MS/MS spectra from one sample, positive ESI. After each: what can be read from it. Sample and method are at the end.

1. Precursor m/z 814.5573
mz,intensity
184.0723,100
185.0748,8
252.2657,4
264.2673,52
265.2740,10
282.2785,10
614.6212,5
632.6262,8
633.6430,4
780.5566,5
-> A weak lead: PC 36:4;O2, C44H80NO10P, [M+H]+. Elutes at 10.0 min.
Peak formulas, by exact mass: 184.0723 C5H15NO4P+ | 264.2673 C18H34N+ | 282.2785 C18H36NO+ | 614.6212 C42H80NO+

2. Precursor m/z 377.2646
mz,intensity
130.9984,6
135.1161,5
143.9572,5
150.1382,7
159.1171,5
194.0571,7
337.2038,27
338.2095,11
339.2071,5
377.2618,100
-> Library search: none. No formula scored well. Low-mass fragments fit 135.1161 C10H15+. Elutes at 7.5 min.

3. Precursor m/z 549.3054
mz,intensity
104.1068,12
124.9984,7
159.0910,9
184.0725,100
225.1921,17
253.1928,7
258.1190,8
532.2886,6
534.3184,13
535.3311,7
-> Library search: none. No formula scored well. Low-mass fragments fit 159.0910 C10H11N2+, 104.1068 C5H14NO+. Elutes at 4.6 min.

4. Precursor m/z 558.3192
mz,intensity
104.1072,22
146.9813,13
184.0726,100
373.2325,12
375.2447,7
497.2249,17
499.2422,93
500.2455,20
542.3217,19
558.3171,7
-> Ion formula probably C28H49NO8P+. This scan alone may not settle the call. Elutes at 5.3 min.
Peak formulas, by exact mass: 104.1072 C5H14NO+ | 184.0726 C5H15NO4P+ | 373.2325 C16H38O7P+ | 499.2422 C25H40O8P+ (loss of C3H9N) | 558.3171 C28H49NO8P+ precursor

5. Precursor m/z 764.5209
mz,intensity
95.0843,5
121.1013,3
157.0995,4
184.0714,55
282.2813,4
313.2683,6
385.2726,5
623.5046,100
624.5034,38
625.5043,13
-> The ion is C43H75NO8P+. This scan alone may not settle the call. Elutes at 8.6 min.

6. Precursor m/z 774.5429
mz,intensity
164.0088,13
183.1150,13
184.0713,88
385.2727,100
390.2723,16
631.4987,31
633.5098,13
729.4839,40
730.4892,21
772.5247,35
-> Ion formula probably C45H77NO7P+. Elutes at 9.6 min.
Peak formulas, by exact mass: 184.0713 C9H12O4+• | 385.2727 C25H37O3+ | 729.4839 C43H70O7P+ (loss of C2H7N) | 730.4892 C43H71O7P+•

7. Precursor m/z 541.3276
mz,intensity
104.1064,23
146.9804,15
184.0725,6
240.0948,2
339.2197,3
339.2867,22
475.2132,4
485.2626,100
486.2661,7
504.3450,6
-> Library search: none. No formula scored well. Losses from the precursor: C4H8 to 485.2626. Low-mass fragments fit 104.1064 C5H14NO+. Often a marker: 104.1064 (choline); isomers are possible. Elutes at 6.8 min.

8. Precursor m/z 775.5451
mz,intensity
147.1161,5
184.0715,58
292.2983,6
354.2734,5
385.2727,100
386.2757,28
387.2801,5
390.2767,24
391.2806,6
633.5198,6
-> The ion is C45H77NO7P+. The selected precursor is its M+1 isotope peak. Elutes at 9.2 min.

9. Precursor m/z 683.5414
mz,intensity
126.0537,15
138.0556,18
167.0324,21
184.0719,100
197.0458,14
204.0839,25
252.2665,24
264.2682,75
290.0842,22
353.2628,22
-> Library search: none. No formula scored well. Elutes at 7.8 min.

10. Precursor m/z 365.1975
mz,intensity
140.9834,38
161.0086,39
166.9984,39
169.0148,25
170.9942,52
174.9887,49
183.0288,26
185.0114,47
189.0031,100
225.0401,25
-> Likely metal adduct ion. This scan alone may not settle the call. Elutes at 8.5 min.

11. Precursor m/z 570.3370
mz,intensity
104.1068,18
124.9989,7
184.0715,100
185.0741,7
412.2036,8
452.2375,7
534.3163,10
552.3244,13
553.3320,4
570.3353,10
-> A weak lead: LPC 18:1;O3, C26H52NO10P, [M+H]+. Elutes at 4.1 min.
Peak formulas, by exact mass: 104.1068 C5H14NO+ | 124.9989 C2H6O4P+ | 184.0715 C9H12O4+• | 452.2375 C20H39NO8P+ | 534.3163 C26H49NO8P+ (loss of 2 H2O) | 552.3244 C26H51NO9P+ (loss of H2O) | 570.3353 C26H53NO10P+ precursor

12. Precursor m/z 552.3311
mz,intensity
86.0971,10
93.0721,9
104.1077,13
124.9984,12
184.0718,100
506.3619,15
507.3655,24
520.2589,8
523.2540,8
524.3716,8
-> Ion formula probably C26H51NO9P+. This scan alone may not settle the call. Elutes at 7.3 min.
Peak formulas, by exact mass: 124.9984 C2H6O4P+ | 184.0718 C5H15NO4P+

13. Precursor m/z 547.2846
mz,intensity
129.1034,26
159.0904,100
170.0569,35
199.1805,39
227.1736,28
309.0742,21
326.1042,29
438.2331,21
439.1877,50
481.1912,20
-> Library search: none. No formula scored well. Low-mass fragments fit 159.0904 C10H11N2+. Often a marker: 159.0904 (tryptophan immonium); isomers are possible. Elutes at 4.2 min.

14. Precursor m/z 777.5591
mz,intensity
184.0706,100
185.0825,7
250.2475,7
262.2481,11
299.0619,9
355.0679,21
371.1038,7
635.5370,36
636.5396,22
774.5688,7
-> Ion formula probably C45H79NO7P+. The selected precursor is its M+1 isotope peak. Elutes at 9.8 min.

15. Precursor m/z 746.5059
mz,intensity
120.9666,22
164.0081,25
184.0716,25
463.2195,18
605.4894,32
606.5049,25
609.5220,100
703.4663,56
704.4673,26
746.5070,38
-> Ion formula probably C41H74NNaO7P+. Class: Glycerophospholipids. Elutes at 9.6 min.
Peak formulas, by exact mass: 164.0081 C2H8NNaO4P+ | 463.2195 C23H37NaO6P+ | 703.4663 C39H69NaO7P+ (loss of C2H5N) | 746.5070 C41H74NNaO7P+ precursor

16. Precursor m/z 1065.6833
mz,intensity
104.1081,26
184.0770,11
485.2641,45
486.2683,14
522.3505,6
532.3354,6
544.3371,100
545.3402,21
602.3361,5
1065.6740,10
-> The ion is C52H104N2NaO14P2+. Some main peaks are unassigned, so the spectrum may be mixed. Elutes at 6.8 min.

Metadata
Source: Mus musculus
Mass spectrometer: impact
Sample metadata: method: C18 RP-UHPLC, Bruker Maxis Impact, positive ESI; health: colorectal cancer; material: caecum tissue; extract: methanol-water (1:1)
Data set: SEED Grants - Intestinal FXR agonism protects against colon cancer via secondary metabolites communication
Keywords: SEED Grants, Mouse, GNPS, Metabolomics
